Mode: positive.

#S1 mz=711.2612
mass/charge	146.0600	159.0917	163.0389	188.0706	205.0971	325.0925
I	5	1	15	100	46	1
Candidate ion formulas, none certain: C32H43N2O16+ (100% of fragment height). If C32H43N2O16+: fragments: 205.0971 C11H13N2O2+, 188.0706 C11H10NO2+, 163.0389 C9H7O3+, 146.0600 C9H8NO+. Observed at 201 s.

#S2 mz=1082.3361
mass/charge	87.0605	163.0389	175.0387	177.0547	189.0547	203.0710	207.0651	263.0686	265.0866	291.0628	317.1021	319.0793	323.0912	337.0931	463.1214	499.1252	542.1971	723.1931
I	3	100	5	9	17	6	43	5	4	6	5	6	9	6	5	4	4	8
Likely formula C48H56O27 ([M+NH4]+, ion C48H60NO27+). Observed at 259 s.
Peak formulas, by exact mass: 723.1931: C36H35O16+; 499.1252: C25H23O11+; 323.0912: C19H15O5+; 317.1021: C17H17O6+; 207.0651: C11H11O4+; 203.0710: C12H11O3+; 189.0547: C11H9O3+; 177.0547: C10H9O3+; 175.0387: C10H7O3+; 163.0389: C9H7O3+

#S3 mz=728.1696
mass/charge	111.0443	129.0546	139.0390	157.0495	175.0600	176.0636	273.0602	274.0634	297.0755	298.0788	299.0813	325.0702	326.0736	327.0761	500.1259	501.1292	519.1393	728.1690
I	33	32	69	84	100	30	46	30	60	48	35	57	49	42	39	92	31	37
By mass alone: 157.0495 C7H9O4+, 139.0390 C7H7O3+, 129.0546 C6H9O3+, 111.0443 C6H7O2+. Observed at 199 s.

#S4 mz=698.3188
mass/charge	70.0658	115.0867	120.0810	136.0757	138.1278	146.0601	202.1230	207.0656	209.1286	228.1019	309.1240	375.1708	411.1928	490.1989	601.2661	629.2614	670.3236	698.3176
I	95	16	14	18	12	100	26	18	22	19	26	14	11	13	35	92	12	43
Best ion formula, uncertain: C38H44N5O8+. Observed at 277 s.
Peak formulas, by exact mass: 698.3176: C38H44N5O8+ (precursor); 670.3236: C37H44N5O7+ loss of CO; 629.2614: C34H37N4O8+ loss of C4H7N; 601.2661: C33H37N4O7+ loss of C5H7NO; 411.1928: C23H27N2O5+; 375.1708: C23H23N2O3+; 309.1240: C18H17N2O3+; 228.1019: C14H14NO2+; 209.1286: C11H17N2O2+; 202.1230: C13H16NO+; 146.0601: C9H8NO+; 138.1278: C9H16N+; 136.0757: C8H10NO+; 120.0810: C8H10N+; 115.0867: C5H11N2O+; 70.0658: C4H8N+

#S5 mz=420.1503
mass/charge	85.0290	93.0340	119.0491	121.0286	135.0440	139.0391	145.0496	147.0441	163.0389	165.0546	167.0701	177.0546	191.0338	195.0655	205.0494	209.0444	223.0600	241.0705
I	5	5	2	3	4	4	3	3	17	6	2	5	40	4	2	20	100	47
Tentatively 10-methylixoside, COC(=O)C1=CCC2C(C(=O)O)=COC(OC3OC(CO)C(O)C(O)C3O)C12 or a related isomer (C17H22O11, [M+NH4]+). Class: Prenol lipids. Observed at 244 s.
Peak formulas, by exact mass: 241.0705: C11H13O6+; 223.0600: C11H11O5+; 209.0444: C10H9O5+; 195.0655: C10H11O4+; 191.0338: C10H7O4+; 177.0546: C10H9O3+; 165.0546: C9H9O3+; 163.0389: C9H7O3+; 139.0391: C7H7O3+; 93.0340: C6H5O+; 85.0290: C4H5O2+

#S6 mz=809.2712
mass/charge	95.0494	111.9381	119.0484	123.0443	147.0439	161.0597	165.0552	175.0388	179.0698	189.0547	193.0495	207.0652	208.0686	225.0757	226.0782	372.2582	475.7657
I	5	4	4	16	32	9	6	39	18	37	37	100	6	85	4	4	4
Likely formula C17H24O11 ([2M+H]+, ion C34H49O22+). Class: Prenol lipids. Another ion of the same compound would help confirm this. Observed at 172 s.
Peak formulas, by exact mass: 225.0757: C11H13O5+; 207.0652: C11H11O4+; 193.0495: C10H9O4+; 189.0547: C11H9O3+; 179.0698: C10H11O3+; 175.0388: C10H7O3+; 165.0552: C9H9O3+; 161.0597: C10H9O2+; 147.0439: C9H7O2+; 123.0443: C7H7O2+; 119.0484: C8H7O+; 95.0494: C6H7O+

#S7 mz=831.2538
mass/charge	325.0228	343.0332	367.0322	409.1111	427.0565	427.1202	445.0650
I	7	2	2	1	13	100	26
Tentatively gardenoside, COC(=O)C1=COC(OC2OC(CO)C(O)C(O)C2O)C2C1C=CC2(O)CO or a related isomer (C17H24O11, [2M+Na]+). Another ion of the same compound would help confirm this. Observed at 177 s.
Peak formulas, by exact mass: 427.1202: C17H24NaO11+

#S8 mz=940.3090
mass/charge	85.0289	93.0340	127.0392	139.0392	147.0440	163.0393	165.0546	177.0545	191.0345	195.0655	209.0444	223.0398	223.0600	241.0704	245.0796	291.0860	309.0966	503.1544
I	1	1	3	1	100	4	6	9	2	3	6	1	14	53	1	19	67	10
Likely formula C42H50O23 ([M+NH4]+, ion C42H54NO23+). Observed at 244 s.
Peak formulas, by exact mass: 503.1544: C25H27O11+; 309.0966: C15H17O7+; 291.0860: C15H15O6+; 241.0704: C11H13O6+; 223.0600: C11H11O5+; 209.0444: C10H9O5+; 177.0545: C10H9O3+; 165.0546: C9H9O3+; 147.0440: C9H7O2+

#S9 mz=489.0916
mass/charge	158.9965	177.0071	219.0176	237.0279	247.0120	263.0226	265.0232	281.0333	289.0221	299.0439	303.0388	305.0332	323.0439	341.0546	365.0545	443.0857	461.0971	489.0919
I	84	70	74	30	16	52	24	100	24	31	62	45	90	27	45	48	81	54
Likely metal adduct ion. Observed at 127 s.

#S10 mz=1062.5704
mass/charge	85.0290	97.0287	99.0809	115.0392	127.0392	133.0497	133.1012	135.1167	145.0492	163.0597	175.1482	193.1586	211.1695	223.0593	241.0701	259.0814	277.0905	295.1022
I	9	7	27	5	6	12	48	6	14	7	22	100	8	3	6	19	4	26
Likely formula C24H42O12 ([2M+NH4]+, ion C48H88NO24+). Another ion of the same compound would help confirm this. Observed at 238 s.
Peak formulas, by exact mass: 295.1022: C11H19O9+; 259.0814: C11H15O7+; 241.0701: C11H13O6+; 211.1695: C13H23O2+; 193.1586: C13H21O+; 175.1482: C13H19+; 163.0597: C6H11O5+; 145.0492: C6H9O4+; 135.1167: C10H15+; 133.1012: C10H13+; 133.0497: C5H9O4+; 127.0392: C6H7O3+; 115.0392: C5H7O3+; 99.0809: C6H11O+; 97.0287: C5H5O2+; 85.0290: C4H5O2+

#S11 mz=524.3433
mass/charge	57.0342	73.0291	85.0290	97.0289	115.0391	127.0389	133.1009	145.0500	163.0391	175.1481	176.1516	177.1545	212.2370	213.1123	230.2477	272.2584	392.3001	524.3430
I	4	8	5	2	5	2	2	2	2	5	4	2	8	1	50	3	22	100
Best ion formula, uncertain: C25H50NO10+. Observed at 260 s.
Peak formulas, by exact mass: 524.3430: C25H50NO10+ (precursor); 392.3001: C20H42NO6+; 272.2584: C16H34NO2+; 230.2477: C14H32NO+; 212.2370: C14H30N+; 175.1481: C13H19+; 115.0391: C5H7O3+; 97.0289: C5H5O2+; 85.0290: C4H5O2+; 73.0291: C3H5O2+; 57.0342: C3H5O+

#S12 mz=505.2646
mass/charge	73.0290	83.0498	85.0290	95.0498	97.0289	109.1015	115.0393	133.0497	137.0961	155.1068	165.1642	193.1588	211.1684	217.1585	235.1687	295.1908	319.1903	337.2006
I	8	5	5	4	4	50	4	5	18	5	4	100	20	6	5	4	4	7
Tentatively CC1=C(CCC(C)OC2OC(COC3OCC(O)C(O)C3O)C(O)C(O)C2O)C(C)(C)CC(=O)C1 or a related isomer (C24H40O11, [M+H]+). Observed at 229 s.
Peak formulas, by exact mass: 337.2006: C19H29O5+; 295.1908: C17H27O4+; 235.1687: C15H23O2+; 217.1585: C15H21O+; 211.1684: C13H23O2+; 193.1588: C13H21O+; 155.1068: C9H15O2+; 137.0961: C9H13O+; 133.0497: C5H9O4+; 115.0393: C5H7O3+; 109.1015: C8H13+; 97.0289: C5H5O2+; 85.0290: C4H5O2+; 83.0498: C5H7O+; 73.0290: C3H5O2+

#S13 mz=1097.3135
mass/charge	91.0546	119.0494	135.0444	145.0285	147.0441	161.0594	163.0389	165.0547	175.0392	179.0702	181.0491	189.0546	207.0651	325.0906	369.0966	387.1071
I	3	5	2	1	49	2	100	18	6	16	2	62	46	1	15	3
Best ion formula, uncertain: C52H57O26+. Observed at 285 s.
Peak formulas, by exact mass: 369.0966: C20H17O7+; 207.0651: C11H11O4+; 189.0546: C11H9O3+; 179.0702: C10H11O3+; 175.0392: C10H7O3+; 165.0547: C9H9O3+; 163.0389: C9H7O3+; 147.0441: C9H7O2+; 119.0494: C8H7O+

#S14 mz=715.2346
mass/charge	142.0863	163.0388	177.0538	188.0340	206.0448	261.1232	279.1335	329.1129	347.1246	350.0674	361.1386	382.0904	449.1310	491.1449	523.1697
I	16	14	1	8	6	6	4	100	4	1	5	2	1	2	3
Candidate ion formulas, none certain: C34H39N2O15+ (94% of fragment height). By mass alone: 142.0863 C7H12NO2+. Observed at 258 s.

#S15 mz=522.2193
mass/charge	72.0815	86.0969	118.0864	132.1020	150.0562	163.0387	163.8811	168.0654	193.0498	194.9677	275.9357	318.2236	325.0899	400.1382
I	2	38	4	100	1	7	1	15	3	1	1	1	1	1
By mass alone: 168.0654 C8H10NO3+, 132.1020 C6H14NO2+, 86.0969 C5H12N+. Commonly read as 86.0969 (leucine or isoleucine immonium), though other structures fit. Observed at 138 s.

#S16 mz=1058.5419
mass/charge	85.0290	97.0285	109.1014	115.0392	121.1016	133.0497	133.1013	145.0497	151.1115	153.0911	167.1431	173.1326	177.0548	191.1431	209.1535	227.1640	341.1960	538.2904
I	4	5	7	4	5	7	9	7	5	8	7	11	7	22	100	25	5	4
Likely formula C24H40O12 ([2M+NH4]+, ion C48H84NO24+). Another ion of the same compound would help confirm this. Observed at 227 s.
Peak formulas, by exact mass: 341.1960: C18H29O6+; 227.1640: C13H23O3+; 209.1535: C13H21O2+; 191.1431: C13H19O+; 177.0548: C10H9O3+; 173.1326: C13H17+; 167.1431: C11H19O+; 153.0911: C9H13O2+; 151.1115: C10H15O+; 145.0497: C6H9O4+; 133.1013: C10H13+; 133.0497: C5H9O4+; 121.1016: C9H13+; 109.1014: C8H13+; 97.0285: C5H5O2+; 85.0290: C4H5O2+

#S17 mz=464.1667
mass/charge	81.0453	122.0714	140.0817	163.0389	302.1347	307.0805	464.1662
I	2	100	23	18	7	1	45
Candidate ion formulas, none certain: C21H26N3O9+ (94% of fragment height). Top candidate: [M+H]+ of C21H25N3O9. If C21H26N3O9+: main product ions: 302.1347 C12H20N3O6+, 163.0389 C9H7O3+, 140.0817 C6H10N3O+, 122.0714 C6H8N3+. Observed at 203 s.

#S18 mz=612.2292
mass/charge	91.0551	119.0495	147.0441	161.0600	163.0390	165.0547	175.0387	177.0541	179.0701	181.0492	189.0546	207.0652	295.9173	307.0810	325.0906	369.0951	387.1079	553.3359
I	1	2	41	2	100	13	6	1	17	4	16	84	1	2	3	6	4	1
Likely formula C28H34O14 ([M+NH4]+, ion C28H38NO14+). Observed at 285 s.
Peak formulas, by exact mass: 387.1079: C20H19O8+; 207.0652: C11H11O4+; 189.0546: C11H9O3+; 179.0701: C10H11O3+; 175.0387: C10H7O3+; 165.0547: C9H9O3+; 163.0390: C9H7O3+; 147.0441: C9H7O2+

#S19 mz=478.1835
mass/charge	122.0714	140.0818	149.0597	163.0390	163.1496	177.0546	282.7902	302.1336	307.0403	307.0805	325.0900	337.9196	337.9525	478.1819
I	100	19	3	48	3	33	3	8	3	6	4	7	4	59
By mass alone: 140.0818 C6H10N3O+, 122.0714 C6H8N3+. Observed at 193 s.

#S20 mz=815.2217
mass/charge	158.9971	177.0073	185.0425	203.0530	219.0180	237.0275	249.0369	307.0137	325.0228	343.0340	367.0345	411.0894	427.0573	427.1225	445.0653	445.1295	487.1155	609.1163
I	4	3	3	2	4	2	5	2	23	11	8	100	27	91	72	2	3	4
Likely formula C33H44O22 ([M+Na]+, ion C33H44NaO22+). Observed at 175 s.
Peak formulas, by exact mass: 411.0894: C16H20NaO11+; 367.0345: C8H15O16+; 249.0369: C10H10NaO6+

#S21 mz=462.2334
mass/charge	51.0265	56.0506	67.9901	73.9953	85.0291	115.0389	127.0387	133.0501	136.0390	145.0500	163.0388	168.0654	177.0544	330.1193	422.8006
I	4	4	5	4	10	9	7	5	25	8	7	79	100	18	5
Best ion formula, uncertain: C21H36NO10+. Observed at 255 s.
Peak formulas, by exact mass: 330.1193: C14H20NO8+; 177.0544: C10H9O3+; 168.0654: C8H10NO3+; 163.0388: C9H7O3+; 145.0500: C6H9O4+; 136.0390: C7H6NO2+; 133.0501: C5H9O4+; 127.0387: C6H7O3+; 115.0389: C5H7O3+; 85.0291: C4H5O2+

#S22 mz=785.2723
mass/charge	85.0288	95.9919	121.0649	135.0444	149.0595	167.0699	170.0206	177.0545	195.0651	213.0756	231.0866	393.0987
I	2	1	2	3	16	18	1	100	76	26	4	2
Best ion formula, uncertain: C32H49O22+. Observed at 143 s.
Peak formulas, by exact mass: 213.0756: C10H13O5+; 195.0651: C10H11O4+; 177.0545: C10H9O3+; 167.0699: C9H11O3+; 149.0595: C9H9O2+

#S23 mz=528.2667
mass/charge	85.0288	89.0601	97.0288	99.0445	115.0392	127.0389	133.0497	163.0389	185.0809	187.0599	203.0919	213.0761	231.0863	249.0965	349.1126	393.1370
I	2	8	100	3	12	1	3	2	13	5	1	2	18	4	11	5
By mass alone: 115.0392 C5H7O3+, 97.0288 C5H5O2+, 89.0601 C4H9O2+. Observed at 282 s.

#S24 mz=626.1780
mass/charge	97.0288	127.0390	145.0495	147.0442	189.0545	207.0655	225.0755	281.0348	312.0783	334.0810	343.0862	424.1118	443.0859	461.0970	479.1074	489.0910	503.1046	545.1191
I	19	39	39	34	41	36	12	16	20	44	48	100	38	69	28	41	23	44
By mass alone: 145.0495 C6H9O4+, 127.0390 C6H7O3+, 97.0288 C5H5O2+. Observed at 170 s.

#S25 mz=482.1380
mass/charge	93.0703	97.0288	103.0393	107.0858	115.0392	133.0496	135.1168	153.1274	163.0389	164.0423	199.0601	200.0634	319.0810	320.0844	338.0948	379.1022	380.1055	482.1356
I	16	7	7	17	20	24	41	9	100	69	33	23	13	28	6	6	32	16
Mass differences fit C6H10O5 to 320.0844. By mass alone: 153.1274 C10H17O+, 135.1168 C10H15+, 133.0496 C5H9O4+, 115.0392 C5H7O3+, 107.0858 C8H11+, 103.0393 C4H7O3+, 97.0288 C5H5O2+, 93.0703 C7H9+. Observed at 250 s.

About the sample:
Species: Gardenia jasminoides
Instrument: Orbitrap Fusion
Material: leaf
Setting: botanical garden, adult live plants
Project: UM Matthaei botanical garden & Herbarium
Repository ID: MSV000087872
